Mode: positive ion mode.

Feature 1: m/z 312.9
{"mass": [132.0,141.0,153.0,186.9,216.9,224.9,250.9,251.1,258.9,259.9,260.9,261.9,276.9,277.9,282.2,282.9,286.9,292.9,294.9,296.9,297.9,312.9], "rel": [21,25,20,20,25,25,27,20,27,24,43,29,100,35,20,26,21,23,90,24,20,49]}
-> Reads as inorganic or metal-containing ion. Estimated probability 0.65. RT = 101 s

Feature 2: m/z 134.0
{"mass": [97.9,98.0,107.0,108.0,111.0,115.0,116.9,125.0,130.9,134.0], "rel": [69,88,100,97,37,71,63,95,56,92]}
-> Reads as inorganic or metal-containing ion. Estimated probability 0.65. RT = 221 s

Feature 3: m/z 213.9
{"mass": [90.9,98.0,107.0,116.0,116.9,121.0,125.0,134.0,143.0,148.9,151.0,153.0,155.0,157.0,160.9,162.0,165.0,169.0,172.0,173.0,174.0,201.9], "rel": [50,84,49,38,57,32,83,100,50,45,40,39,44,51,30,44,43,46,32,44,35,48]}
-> Reads as inorganic or metal-containing ion. Estimated probability 0.65. RT = 78 s

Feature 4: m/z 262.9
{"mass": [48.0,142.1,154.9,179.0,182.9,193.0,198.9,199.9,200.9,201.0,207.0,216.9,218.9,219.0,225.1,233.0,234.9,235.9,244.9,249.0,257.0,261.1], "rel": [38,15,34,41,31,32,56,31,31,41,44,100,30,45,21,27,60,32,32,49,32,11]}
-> Reads as inorganic or metal-containing ion. Estimated probability 0.65. RT = 115 s

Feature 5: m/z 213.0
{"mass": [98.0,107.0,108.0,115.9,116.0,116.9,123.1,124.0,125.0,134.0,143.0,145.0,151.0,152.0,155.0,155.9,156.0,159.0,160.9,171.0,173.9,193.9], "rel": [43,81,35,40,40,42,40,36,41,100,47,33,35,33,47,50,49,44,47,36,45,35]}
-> Reads as inorganic or metal-containing ion. Estimated probability 0.65. RT = 140 s

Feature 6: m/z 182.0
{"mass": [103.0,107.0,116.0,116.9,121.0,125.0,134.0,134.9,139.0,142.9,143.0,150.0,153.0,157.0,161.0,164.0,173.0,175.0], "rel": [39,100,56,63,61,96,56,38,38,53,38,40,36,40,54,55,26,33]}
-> Reads as inorganic or metal-containing ion. Estimated probability 0.65. RT = 205 s

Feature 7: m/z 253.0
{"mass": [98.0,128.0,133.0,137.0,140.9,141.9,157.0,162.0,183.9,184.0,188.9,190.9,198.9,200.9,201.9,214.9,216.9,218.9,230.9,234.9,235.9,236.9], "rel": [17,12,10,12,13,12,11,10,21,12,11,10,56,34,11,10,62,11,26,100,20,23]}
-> Reads as inorganic or metal-containing ion. Estimated probability 0.65. RT = 178 s

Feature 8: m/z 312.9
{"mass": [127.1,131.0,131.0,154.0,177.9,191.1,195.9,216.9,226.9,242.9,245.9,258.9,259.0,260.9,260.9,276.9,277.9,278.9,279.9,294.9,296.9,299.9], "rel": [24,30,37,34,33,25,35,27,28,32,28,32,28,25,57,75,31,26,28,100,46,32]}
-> Reads as inorganic or metal-containing ion. Estimated probability 0.65. RT = 117 s

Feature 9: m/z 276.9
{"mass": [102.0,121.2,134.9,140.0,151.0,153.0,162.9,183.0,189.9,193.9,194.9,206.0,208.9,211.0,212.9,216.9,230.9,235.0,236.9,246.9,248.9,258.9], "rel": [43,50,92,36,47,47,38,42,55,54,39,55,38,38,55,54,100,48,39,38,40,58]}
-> Reads as inorganic or metal-containing ion. Estimated probability 0.65. RT = 68 s

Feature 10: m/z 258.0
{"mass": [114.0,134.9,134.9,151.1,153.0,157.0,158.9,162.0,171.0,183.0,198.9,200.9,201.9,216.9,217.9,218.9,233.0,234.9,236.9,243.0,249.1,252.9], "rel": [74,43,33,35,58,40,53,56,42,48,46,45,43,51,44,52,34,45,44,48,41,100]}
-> Reads as inorganic or metal-containing ion. Estimated probability 0.65. RT = 86 s

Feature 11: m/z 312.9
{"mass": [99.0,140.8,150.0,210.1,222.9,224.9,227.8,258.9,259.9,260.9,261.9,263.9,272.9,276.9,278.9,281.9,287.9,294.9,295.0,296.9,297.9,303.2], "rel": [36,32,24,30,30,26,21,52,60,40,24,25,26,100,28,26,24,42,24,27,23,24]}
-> Reads as inorganic or metal-containing ion. Estimated probability 0.65. RT = 152 s

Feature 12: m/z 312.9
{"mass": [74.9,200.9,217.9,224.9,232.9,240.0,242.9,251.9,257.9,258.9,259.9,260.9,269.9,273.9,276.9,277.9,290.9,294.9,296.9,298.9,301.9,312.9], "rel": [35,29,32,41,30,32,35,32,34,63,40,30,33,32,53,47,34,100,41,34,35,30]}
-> Reads as inorganic or metal-containing ion. Estimated probability 0.65. RT = 149 s

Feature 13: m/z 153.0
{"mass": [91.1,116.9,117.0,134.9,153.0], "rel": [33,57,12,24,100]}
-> Reads as inorganic or metal-containing ion. This scan alone may not settle the call. Estimated probability 0.58. RT = 101 s

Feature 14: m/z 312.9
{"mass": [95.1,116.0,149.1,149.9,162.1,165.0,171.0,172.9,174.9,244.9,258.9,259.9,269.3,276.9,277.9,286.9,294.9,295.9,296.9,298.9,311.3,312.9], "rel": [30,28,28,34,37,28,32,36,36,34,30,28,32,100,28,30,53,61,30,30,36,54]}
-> Reads as inorganic or metal-containing ion. Estimated probability 0.65. RT = 111 s

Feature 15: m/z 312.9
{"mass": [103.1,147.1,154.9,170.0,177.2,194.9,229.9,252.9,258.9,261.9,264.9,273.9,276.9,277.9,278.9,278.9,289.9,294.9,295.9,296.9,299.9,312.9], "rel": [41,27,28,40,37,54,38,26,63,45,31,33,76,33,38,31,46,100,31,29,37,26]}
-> Reads as inorganic or metal-containing ion. Estimated probability 0.65. RT = 119 s

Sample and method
Organism listed for the study: Bryozoan and Tunicates
Instrument: maXis
Preparation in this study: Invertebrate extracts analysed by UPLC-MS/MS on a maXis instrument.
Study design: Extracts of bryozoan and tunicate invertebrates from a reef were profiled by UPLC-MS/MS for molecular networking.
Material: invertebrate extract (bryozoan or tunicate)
Method: UPLC-MS/MS, maXis
Study: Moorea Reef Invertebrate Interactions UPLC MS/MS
Tags: SILAC, Yeast
Accession: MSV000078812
